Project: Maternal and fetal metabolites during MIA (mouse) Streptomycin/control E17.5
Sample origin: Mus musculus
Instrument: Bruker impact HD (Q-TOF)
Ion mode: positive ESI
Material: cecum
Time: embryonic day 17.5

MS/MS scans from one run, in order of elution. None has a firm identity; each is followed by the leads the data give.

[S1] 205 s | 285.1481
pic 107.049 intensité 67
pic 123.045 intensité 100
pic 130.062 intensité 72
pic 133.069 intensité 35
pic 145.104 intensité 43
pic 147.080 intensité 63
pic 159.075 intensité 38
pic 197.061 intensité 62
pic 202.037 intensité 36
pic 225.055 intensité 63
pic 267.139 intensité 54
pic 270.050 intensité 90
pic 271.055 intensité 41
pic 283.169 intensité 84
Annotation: Likely formula C18H20O3 ([M+H]+, ion C18H21O3+).

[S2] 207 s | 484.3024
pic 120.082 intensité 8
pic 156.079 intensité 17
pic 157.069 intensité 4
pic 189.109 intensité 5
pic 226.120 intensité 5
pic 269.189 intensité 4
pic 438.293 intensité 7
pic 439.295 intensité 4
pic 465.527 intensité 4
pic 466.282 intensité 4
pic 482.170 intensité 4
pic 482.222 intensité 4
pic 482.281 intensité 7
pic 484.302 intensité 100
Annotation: Fragments with one fitting formula: 120.082 C8H10N+. Possible markers: 120.082 (phenylalanine immonium).

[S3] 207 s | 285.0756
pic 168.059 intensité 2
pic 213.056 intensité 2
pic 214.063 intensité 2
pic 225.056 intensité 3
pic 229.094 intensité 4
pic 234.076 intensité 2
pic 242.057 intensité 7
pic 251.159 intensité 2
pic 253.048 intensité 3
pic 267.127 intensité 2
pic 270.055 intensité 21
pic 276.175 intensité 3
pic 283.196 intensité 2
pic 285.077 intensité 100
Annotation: Composition C16H13O5+; not identified further.

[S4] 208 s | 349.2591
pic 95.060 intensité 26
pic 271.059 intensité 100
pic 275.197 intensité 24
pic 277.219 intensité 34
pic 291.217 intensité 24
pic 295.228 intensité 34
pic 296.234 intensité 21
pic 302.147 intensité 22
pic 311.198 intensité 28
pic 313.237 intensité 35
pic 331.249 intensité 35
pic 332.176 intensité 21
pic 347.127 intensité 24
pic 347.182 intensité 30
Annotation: Precursor loses H2O to 331.249, 2 H2O to 313.237, 3 H2O to 295.228. Fragments with one fitting formula: 95.060 C5H7N2+.

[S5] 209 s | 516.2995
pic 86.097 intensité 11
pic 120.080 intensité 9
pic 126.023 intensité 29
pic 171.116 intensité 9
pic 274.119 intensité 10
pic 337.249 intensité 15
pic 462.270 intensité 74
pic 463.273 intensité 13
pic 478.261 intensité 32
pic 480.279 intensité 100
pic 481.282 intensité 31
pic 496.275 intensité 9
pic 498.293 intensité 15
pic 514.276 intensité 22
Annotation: [M+H]+ of C26H45NO7S; probably taurohyocholic acid, CC(CCC(=O)NCCS(=O)(=O)O)C1CCC2C3C(O)C(O)C4CC(O)CCC4(C)C3CCC12C or a near isomer.
Peak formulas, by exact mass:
m/z 86.097 C5H12N+
m/z 120.080 C8H10N+
m/z 126.023 C2H8NO3S+
m/z 171.116 C13H15+
m/z 462.270 C26H40NO4S+ loss of 3 H2O
m/z 480.279 C26H42NO5S+ loss of 2 H2O
m/z 498.293 C26H44NO6S+ loss of H2O
Candidates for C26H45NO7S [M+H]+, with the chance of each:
taurohyocholic acid, CC(CCC(=O)NCCS(=O)(=O)O)C1CCC2C3C(O)C(O)C4CC(O)CCC4(C)C3CCC12C, p=12%
CC(CCC(=O)NCCS(=O)(=O)O)C1CCC2C3CC(O)C4CC(O)CCC4(C)C3CC(O)C12C, p=5%
CC(CCC(=O)NCCS(=O)(=O)O)C1CCC2C3(O)CCC4CC(O)CCC4(C)C3CC(O)C12C, p=3%
something else, p=80%

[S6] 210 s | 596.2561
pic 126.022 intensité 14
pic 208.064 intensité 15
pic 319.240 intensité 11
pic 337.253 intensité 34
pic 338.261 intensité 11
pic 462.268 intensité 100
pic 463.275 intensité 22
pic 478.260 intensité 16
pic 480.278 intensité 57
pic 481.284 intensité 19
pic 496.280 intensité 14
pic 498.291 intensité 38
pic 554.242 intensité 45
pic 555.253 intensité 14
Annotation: [M+H]+ of C26H45NO10S2; a weak lead is 3-Sulfocholyltaurine, CC(CCC(=O)NCCS(=O)(=O)O)C1CCC2C3C(O)CC4CC(OS(=O)(=O)O)CCC4(C)C3CC(O)C12C or something close to it. Class: Steroids and steroid derivatives.
Peak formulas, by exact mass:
m/z 126.022 C2H8NO3S+
m/z 208.064 C7H14NO4S+
m/z 319.240 C24H31+
m/z 463.275 C23H43O7S+
m/z 496.280 C23H46NO6S2+ loss of C3O4
m/z 498.291 C26H44NO6S+ loss of H2O4S
m/z 554.242 C24H44NO9S2+ loss of C2H2O
Candidates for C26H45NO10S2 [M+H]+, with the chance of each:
3-Sulfocholyltaurine, CC(CCC(=O)NCCS(=O)(=O)O)C1CCC2C3C(O)CC4CC(OS(=O)(=O)O)CCC4(C)C3CC(O)C12C, p=19%
something else, p=81%

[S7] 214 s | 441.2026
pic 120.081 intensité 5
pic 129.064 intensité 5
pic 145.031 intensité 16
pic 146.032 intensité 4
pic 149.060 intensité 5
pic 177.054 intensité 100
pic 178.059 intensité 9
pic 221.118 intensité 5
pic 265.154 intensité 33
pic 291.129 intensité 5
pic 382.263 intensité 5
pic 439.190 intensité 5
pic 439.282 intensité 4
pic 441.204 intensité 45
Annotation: [M+H]+ of C24H28N2O6; best candidate, uncertain: Diferuloyl putrescine, COc1cc(C=CC(=O)NCCCCNC(=O)C=Cc2ccc(O)c(OC)c2)ccc1O.
Peak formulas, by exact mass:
m/z 120.081 C8H10N+
m/z 149.060 C9H9O2+
m/z 177.054 C10H9O3+
m/z 221.118 C13H17O3+
m/z 265.154 C14H21N2O3+
m/z 441.204 precursor
Candidates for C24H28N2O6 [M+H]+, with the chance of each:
Diferuloyl putrescine, COc1cc(C=CC(=O)NCCCCNC(=O)C=Cc2ccc(O)c(OC)c2)ccc1O, p=50%
COc1cc(C=CC(=O)N(CCCCN)C(=O)C=Cc2ccc(O)c(OC)c2)ccc1O, p=7%
COc1cc(C=CC(=O)NCCC(O)CCNC(=O)C=Cc2ccc(O)cc2)ccc1O, p=5%
something else, p=38%

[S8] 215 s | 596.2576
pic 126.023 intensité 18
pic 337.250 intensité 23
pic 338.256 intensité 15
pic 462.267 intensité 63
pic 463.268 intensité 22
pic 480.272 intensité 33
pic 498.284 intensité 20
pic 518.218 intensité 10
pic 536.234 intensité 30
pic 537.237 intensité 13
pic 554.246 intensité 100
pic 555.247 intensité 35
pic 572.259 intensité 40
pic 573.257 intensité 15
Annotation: Likely formula C26H45NO10S2 ([M+H]+, ion C26H46NO10S2+). Class: Steroids and steroid derivatives.
Peak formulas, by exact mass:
m/z 126.023 C2H8NO3S+
m/z 337.250 C24H33O+
m/z 338.256 C16H36NO6+
m/z 462.267 C22H40NO9+
m/z 536.234 C24H42NO8S2+ loss of C2H4O2
m/z 554.246 C24H44NO9S2+ loss of C2H2O
Candidates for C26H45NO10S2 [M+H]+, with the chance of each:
3-Sulfocholyltaurine, CC(CCC(=O)NCCS(=O)(=O)O)C1CCC2C3C(O)CC4CC(OS(=O)(=O)O)CCC4(C)C3CC(O)C12C, p=45%
CC(CCC(=O)NCCS(=O)(=O)O)C1CCC2C3C(OS(=O)(=O)O)CC4CC(O)CCC4(C)C3CC(O)C12C, p=7%
something else, p=48%

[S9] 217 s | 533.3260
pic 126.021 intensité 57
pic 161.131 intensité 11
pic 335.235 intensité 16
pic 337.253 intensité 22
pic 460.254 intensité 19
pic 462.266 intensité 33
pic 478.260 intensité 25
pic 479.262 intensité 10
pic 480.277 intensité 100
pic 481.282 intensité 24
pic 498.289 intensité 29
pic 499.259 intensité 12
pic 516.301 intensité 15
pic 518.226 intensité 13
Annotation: [M+NH4]+ of C26H45NO7S; a weak lead is taurohyocholic acid, CC(CCC(=O)NCCS(=O)(=O)O)C1CCC2C3C(O)C(O)C4CC(O)CCC4(C)C3CCC12C or something close to it. Class: Steroids and steroid derivatives.
Peak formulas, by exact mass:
m/z 126.021 C2H8NO3S+
m/z 462.266 C26H40NO4S+ loss of H9NO3
m/z 480.277 C26H42NO5S+ loss of 2 H2O + NH3
m/z 498.289 C26H44NO6S+ loss of H2O + NH3
m/z 516.301 C26H46NO7S+ loss of NH3

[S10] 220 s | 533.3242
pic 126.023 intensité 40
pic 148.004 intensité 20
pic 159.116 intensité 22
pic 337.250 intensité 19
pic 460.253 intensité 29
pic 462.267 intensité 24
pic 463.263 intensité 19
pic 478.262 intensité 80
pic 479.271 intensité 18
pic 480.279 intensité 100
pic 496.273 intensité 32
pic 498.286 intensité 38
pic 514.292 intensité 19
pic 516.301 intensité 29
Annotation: [M+NH4]+ of C26H45NO7S; a weak lead is Taurocholic acid, CC(CCC(=O)NCCS(=O)(=O)O)C1CCC2C3C(O)CC4CC(O)CCC4(C)C3CC(O)C12C or something close to it. Class: Steroids and steroid derivatives.
Peak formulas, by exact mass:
m/z 126.023 C2H8NO3S+
m/z 159.116 C12H15+
m/z 462.267 C26H40NO4S+ loss of H9NO3
m/z 463.263 C25H39N2O4S+ loss of CH10O3
m/z 480.279 C26H42NO5S+ loss of 2 H2O + NH3
m/z 498.286 C26H44NO6S+ loss of H2O + NH3
m/z 516.301 C26H46NO7S+ loss of NH3

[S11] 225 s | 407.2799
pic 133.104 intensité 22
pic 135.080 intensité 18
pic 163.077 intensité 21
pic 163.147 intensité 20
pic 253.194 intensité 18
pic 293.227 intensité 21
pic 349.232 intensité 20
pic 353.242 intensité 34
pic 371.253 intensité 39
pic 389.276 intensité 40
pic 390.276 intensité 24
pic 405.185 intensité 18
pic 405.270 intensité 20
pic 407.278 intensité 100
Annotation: Ion formula probably C24H39O5+. Much of the strong signal is not assigned to this ion.

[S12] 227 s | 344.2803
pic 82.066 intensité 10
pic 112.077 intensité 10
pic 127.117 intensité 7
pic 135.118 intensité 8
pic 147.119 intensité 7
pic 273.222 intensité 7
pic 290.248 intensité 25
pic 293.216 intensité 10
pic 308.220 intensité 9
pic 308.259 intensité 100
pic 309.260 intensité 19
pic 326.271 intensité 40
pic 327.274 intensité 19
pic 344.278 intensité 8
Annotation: Composition C19H38NO4+; not identified further. A better scan would help confirm this.
Peak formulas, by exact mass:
m/z 82.066 C5H8N+
m/z 273.222 C19H29O+ loss of H9NO3
m/z 290.248 C19H32NO+ loss of 3 H2O
m/z 308.259 C19H34NO2+ loss of 2 H2O
m/z 326.271 C19H36NO3+ loss of H2O
m/z 344.278 precursor

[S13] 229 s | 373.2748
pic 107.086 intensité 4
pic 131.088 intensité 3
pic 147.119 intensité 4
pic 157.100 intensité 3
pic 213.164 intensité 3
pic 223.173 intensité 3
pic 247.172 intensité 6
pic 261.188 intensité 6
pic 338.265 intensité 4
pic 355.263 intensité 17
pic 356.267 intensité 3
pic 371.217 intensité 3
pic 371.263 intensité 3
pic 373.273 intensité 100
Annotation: Composition C24H37O3+; not identified further.

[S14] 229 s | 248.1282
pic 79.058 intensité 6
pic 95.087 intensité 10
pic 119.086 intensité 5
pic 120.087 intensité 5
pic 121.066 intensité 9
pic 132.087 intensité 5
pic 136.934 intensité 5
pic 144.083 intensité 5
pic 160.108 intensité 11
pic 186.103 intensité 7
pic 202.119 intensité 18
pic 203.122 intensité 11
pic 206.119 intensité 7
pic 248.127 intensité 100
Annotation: Likely formula C14H17NO3 ([M+H]+, ion C14H18NO3+).

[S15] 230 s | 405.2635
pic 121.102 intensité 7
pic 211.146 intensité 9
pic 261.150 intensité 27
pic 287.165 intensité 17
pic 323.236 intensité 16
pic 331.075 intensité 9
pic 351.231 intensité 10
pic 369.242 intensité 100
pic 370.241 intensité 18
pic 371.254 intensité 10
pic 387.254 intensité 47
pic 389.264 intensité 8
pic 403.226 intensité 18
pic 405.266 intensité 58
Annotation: Likely formula C24H36O5 ([M+H]+, ion C24H37O5+).
Peak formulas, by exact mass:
m/z 121.102 C9H13+
m/z 261.150 C16H21O3+
m/z 287.165 C18H23O3+
m/z 323.236 C23H31O+ loss of CH6O4
m/z 351.231 C24H31O2+ loss of 3 H2O
m/z 369.242 C24H33O3+ loss of 2 H2O
m/z 387.254 C24H35O4+ loss of H2O
m/z 405.266 precursor

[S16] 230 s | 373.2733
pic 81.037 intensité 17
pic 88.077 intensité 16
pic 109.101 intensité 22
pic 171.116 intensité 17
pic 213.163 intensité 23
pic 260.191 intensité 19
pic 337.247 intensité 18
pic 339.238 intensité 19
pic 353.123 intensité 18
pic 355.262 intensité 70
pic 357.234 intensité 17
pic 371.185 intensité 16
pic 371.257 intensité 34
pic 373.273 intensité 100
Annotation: Ion formula probably C24H37O3+.

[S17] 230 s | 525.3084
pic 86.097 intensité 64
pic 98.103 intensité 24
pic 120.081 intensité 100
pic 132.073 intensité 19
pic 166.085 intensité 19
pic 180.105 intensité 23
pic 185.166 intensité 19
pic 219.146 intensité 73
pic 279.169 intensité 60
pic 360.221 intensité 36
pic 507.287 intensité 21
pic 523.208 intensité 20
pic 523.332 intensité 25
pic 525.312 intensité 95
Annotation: Ion formula probably C29H41N4O5+.
Peak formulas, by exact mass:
m/z 86.097 C5H12N+
m/z 120.081 C8H10N+
m/z 185.166 C10H21N2O+
m/z 219.146 C8H19N4O3+
m/z 279.169 C15H23N2O3+
m/z 525.312 precursor

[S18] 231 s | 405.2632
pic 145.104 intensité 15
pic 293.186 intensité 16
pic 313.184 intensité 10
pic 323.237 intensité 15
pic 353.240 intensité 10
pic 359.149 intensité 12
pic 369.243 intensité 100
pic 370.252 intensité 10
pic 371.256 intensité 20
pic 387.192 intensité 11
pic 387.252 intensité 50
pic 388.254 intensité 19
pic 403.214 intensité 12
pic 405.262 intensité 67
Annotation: Likely formula C24H36O5 ([M+H]+, ion C24H37O5+). Class: Steroids and steroid derivatives.
Peak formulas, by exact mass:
m/z 323.237 C23H31O+ loss of CH6O4
m/z 369.243 C24H33O3+ loss of 2 H2O
m/z 387.252 C24H35O4+ loss of H2O
m/z 405.262 precursor

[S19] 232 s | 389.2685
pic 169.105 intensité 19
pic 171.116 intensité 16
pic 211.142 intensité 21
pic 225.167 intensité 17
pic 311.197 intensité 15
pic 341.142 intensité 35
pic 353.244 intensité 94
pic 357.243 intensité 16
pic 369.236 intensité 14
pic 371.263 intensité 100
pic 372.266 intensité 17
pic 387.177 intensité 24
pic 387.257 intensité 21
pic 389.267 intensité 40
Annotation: Likely formula C24H36O4 ([M+H]+, ion C24H37O4+).

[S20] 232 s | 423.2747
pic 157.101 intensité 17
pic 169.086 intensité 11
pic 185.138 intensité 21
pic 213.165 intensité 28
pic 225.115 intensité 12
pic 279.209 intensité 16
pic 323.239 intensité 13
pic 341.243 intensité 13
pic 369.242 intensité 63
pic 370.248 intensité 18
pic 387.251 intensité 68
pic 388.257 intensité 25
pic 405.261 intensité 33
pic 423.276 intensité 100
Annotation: Likely formula C24H38O6 ([M+H]+, ion C24H39O6+). Class: Steroids and steroid derivatives.
Peak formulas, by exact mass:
m/z 157.101 C12H13+
m/z 169.086 C9H13O3+
m/z 213.165 C16H21+
m/z 279.209 C21H27+
m/z 323.239 C23H31O+
m/z 369.242 C24H33O3+ loss of 3 H2O
m/z 387.251 C24H35O4+ loss of 2 H2O
m/z 405.261 C24H37O5+ loss of H2O
m/z 423.276 precursor
Candidates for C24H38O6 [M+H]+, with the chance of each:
CC(CC(O)C(=O)O)C1CCC2C3C(O)CC4CC(O)CCC4(C)C3CC(=O)C12C (in silico), p=12%
something else, p=88%

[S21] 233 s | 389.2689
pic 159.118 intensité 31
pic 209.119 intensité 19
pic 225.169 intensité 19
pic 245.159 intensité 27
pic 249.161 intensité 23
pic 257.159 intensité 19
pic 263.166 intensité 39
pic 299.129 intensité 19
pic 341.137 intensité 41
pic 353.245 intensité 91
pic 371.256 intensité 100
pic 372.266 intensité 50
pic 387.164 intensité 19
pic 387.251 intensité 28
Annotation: Precursor loses H2O to 371.256, 2 H2O to 353.245. Fragments with one fitting formula: 159.118 C12H15+.

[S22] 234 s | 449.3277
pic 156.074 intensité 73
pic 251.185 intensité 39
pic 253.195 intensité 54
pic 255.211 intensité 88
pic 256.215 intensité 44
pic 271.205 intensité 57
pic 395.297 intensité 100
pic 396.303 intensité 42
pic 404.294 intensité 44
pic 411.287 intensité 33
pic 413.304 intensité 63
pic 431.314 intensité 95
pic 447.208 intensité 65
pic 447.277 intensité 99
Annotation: Ion formula probably C27H45O5+. Much of the strong signal is not assigned to this ion.

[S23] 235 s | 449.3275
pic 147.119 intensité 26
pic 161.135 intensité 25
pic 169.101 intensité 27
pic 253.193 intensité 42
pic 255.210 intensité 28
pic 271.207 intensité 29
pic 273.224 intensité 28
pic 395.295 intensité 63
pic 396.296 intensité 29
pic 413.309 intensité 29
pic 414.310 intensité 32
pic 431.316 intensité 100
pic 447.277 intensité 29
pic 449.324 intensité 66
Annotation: Composition C27H45O5+; not identified further.

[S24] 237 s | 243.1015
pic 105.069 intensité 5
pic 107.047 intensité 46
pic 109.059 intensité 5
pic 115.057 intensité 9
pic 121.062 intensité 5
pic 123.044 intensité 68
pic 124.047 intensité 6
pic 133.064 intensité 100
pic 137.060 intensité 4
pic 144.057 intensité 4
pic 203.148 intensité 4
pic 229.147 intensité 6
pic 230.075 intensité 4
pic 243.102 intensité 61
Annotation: Likely formula C15H14O3 ([M+H]+, ion C15H15O3+). A better scan would help confirm this.
Peak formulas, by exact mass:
m/z 105.069 C8H9+
m/z 123.044 C7H7O2+
m/z 133.064 C9H9O+
m/z 243.102 precursor
Candidates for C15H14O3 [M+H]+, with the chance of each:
Equol, Oc1ccc(C2COc3cc(O)ccc3C2)cc1, p=29%
3-(3-hydroxyphenyl)-3,4-dihydro-2H-1-benzopyran-7-ol, Oc1cccc(C2COc3cc(O)ccc3C2)c1, p=11%
2-(2-hydroxyphenyl)-3,4-dihydro-2H-chromen-7-ol, Oc1ccc2c(c1)OC(c1ccccc1O)CC2, p=3%
something else, p=57%

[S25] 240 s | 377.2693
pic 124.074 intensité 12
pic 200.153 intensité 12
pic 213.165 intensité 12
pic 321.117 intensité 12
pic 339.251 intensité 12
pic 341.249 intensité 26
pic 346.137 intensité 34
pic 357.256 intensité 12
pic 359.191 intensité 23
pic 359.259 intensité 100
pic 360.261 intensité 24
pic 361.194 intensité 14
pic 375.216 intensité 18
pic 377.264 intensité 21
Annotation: Composition C23H37O4+; not identified further. Much of the strong signal is not assigned to this ion.

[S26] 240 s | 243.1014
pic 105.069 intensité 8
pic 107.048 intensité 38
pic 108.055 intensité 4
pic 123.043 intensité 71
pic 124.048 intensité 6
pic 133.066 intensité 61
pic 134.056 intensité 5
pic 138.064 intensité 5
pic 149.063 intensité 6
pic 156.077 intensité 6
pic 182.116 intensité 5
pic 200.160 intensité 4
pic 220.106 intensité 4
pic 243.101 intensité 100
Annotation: Likely formula C15H14O3 ([M+H]+, ion C15H15O3+). A better scan would help confirm this.
Peak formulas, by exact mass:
m/z 105.069 C8H9+
m/z 107.048 C7H7O+
m/z 123.043 C7H7O2+
m/z 133.066 C9H9O+
m/z 243.101 precursor
Candidates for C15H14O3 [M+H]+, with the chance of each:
Equol, Oc1ccc(C2COc3cc(O)ccc3C2)cc1, p=29%
3-(3-hydroxyphenyl)-3,4-dihydro-2H-1-benzopyran-7-ol, Oc1cccc(C2COc3cc(O)ccc3C2)c1, p=11%
2-(2-hydroxyphenyl)-3,4-dihydro-2H-chromen-7-ol, Oc1ccc2c(c1)OC(c1ccccc1O)CC2, p=3%
something else, p=57%

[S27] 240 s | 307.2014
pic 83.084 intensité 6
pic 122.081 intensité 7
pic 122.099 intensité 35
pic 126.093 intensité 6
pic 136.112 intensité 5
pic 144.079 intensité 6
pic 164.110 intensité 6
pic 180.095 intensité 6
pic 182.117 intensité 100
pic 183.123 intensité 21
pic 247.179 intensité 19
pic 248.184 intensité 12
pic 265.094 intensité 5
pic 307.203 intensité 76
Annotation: Ion formula probably C17H27N2O3+. A better scan would help confirm this.
Peak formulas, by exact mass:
m/z 83.084 C6H11+
m/z 122.081 C4H12NO3+
m/z 136.112 C9H14N+
m/z 182.117 C10H16NO2+
m/z 247.179 C15H23N2O+ loss of C2H4O2
m/z 307.203 precursor

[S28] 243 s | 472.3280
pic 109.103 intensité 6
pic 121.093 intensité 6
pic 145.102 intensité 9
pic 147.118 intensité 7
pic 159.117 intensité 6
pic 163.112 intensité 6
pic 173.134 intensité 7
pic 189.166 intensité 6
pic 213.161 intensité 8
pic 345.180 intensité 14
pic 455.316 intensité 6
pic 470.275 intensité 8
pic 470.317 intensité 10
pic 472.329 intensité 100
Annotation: Ion formula probably C25H46NO7+. This spectrum alone may not be enough to confirm it.

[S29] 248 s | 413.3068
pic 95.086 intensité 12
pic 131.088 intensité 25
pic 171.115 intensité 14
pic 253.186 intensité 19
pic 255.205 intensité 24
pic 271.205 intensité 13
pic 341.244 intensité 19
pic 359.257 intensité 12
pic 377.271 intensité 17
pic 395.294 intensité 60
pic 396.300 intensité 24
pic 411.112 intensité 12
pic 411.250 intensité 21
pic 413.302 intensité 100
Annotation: Likely formula C27H40O3 ([M+H]+, ion C27H41O3+).
